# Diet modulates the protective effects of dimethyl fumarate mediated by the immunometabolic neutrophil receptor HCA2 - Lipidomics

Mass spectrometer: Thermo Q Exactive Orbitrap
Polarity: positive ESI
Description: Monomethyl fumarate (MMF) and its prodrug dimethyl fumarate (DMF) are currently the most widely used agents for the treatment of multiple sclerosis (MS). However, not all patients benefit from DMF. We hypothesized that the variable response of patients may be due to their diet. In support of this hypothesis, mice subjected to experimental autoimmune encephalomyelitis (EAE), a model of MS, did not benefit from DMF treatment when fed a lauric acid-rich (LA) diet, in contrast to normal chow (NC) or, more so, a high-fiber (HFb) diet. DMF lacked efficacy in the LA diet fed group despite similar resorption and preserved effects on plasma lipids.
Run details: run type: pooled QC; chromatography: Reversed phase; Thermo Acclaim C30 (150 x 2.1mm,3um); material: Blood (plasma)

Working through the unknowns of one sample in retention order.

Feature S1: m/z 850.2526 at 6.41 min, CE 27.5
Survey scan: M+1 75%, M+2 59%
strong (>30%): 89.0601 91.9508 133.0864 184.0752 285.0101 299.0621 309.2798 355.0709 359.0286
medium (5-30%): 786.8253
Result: Reads as siloxane background ion.

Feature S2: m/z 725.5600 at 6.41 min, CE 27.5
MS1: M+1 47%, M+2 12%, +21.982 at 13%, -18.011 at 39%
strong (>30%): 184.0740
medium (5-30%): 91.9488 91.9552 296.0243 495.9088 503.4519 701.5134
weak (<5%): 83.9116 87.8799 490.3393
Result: Likely the lipid SM 36:4;O2 (C41H77N2O6P, [M+H]+).
Peaks: m/z 184.0740 C5H15NO4P+

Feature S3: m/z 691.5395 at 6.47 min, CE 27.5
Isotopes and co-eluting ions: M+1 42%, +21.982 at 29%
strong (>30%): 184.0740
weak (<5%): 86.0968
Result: Likely the lipid SM 32:1;O3 (C37H75N2O7P, [M+H]+). This scan alone may not settle the call.
Peaks: m/z 184.0740 C5H15NO4P+; m/z 86.0968 C5H12N+
